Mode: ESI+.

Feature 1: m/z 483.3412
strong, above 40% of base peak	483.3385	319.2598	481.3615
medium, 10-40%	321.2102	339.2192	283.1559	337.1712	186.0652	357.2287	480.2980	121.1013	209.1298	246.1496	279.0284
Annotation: By mass alone: 121.1013 C9H13+. tR 11.8 min.

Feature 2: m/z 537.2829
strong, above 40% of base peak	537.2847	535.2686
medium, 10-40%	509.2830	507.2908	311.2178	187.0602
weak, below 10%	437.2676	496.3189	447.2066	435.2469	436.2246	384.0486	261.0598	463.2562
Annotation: Ion formula probably C33H37N4O3+. This scan alone may not settle the call. tR 12.0 min.

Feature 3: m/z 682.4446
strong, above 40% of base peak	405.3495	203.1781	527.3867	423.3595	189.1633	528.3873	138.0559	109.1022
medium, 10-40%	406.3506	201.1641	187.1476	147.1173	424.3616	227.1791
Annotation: [M+H]+ of C44H59NO5; a weak lead is 7-Epizucchini factor A, CC1(COC(=O)c2ccccc2)CCC2(C)CCC3(C)C4=C(CCC3(C)C2C1)C1(C)CCC(OC(=O)c2ccc(N)cc2)C(C)(C)C1CC4O or something close to it. Estimated probability 0.51. tR 12.0 min.
Ranked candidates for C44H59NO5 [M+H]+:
- 7-Epizucchini factor A, CC1(COC(=O)c2ccccc2)CCC2(C)CCC3(C)C4=C(CCC3(C)C2C1)C1(C)CCC(OC(=O)c2ccc(N)cc2)C(C)(C)C1CC4O (0.42)
- other (0.58)
Assigned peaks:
- 109.1022 C8H13+
- 138.0559 C7H8NO2+
- 147.1173 C11H15+
- 187.1476 C14H19+
- 189.1633 C14H21+
- 201.1641 C15H21+
- 203.1781 C15H23+
- 227.1791 C17H23+
- 405.3495 C30H45+
- 423.3595 C30H47O+
- 527.3867 C37H51O2+ (C7H9NO3 lost)
- 528.3873 C36H50NO2+ (C8H10O3 lost)

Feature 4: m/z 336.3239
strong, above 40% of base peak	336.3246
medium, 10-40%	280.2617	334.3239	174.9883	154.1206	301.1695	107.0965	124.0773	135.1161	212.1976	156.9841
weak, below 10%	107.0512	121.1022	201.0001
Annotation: Ion formula probably C22H42NO+. This scan alone may not settle the call. tR 12.2 min.

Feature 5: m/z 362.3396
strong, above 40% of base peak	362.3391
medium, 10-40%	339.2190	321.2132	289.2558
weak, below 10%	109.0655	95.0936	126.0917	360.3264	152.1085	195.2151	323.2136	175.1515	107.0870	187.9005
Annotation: By mass alone: 109.0655 C7H9O+. tR 12.3 min.

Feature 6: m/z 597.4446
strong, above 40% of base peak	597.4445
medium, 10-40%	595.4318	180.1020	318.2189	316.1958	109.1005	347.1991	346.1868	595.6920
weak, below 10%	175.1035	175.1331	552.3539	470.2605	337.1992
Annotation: Unassigned. tR 12.4 min.

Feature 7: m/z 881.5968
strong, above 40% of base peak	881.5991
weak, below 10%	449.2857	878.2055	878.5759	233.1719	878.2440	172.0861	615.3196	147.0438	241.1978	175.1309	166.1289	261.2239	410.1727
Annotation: Ion formula probably C48H86N2O10P+. This ion alone may not settle the call. tR 12.5 min.

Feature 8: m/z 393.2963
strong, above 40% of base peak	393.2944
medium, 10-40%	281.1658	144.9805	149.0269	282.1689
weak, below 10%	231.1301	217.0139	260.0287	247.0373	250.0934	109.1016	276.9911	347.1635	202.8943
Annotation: Ion formula probably C22H42NaO4+. This scan alone may not settle the call. tR 12.7 min.

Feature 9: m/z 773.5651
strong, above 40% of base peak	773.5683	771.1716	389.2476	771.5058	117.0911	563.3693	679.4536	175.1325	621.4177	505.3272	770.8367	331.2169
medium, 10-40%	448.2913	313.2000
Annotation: No annotation. tR 12.7 min.

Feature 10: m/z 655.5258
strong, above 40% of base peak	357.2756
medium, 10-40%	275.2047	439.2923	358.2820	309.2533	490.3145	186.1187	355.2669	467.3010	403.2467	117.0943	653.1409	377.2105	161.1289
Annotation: The ion is C42H71O5+. This scan alone may not settle the call. Much of the strong signal is not assigned to this ion. tR 12.8 min.

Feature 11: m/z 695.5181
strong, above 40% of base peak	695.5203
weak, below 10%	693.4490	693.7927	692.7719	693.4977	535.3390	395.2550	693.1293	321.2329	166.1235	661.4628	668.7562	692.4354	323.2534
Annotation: The ion is C42H72NaO6+. This ion alone may not settle the call. tR 12.8 min.

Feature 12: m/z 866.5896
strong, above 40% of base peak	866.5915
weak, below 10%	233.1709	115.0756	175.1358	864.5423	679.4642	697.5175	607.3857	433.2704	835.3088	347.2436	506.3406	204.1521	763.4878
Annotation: Ion formula probably C46H86NNaO10P+. This ion alone may not settle the call. Estimated probability 0.74. tR 12.9 min.
Assigned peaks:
- 115.0756 C6H11O2+
- 175.1358 C12H17N+•
- 347.2436 C18H35O6+
- 679.4642 C37H69NaO7P+ (C9H17NO3 lost)
- 763.4878 C41H73NaO9P+ (C5H13NO lost)
- 866.5915 precursor

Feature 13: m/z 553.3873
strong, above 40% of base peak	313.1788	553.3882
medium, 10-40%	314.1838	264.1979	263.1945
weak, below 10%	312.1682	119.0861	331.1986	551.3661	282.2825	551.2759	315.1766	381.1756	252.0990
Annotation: Ion formula probably C30H58NaO5S+. This scan alone may not settle the call. Estimated probability 0.69. tR 13.3 min.
Ranked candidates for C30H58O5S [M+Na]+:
- Didodecyl 3,3'-sulphinylbispropionate, CCCCCCCCCCCCOC(=O)CC[S+]([O-])CCC(=O)OCCCCCCCCCCCC (0.24)
- other (0.76)
Assigned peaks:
- 119.0861 C9H11+
- 313.1788 C15H30NaO3S+
- 553.3882 precursor

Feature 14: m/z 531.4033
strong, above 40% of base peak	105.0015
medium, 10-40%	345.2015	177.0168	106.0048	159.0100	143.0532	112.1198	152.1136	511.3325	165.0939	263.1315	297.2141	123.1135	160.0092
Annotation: Ion formula probably C30H59O5S+. tR 13.3 min.

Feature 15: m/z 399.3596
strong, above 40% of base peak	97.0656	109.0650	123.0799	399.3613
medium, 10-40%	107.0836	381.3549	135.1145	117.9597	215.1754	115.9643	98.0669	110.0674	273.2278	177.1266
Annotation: Ion C28H47O+, likely [M+H]+ of C28H46O; structure open. Much of the strong signal is not assigned to this ion. tR 13.4 min.

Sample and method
Organism or sample type: Homo sapiens
MS platform: maXis
Material: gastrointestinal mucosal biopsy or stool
Method: aqueous extract, maXis
Project: Human dataset
Repository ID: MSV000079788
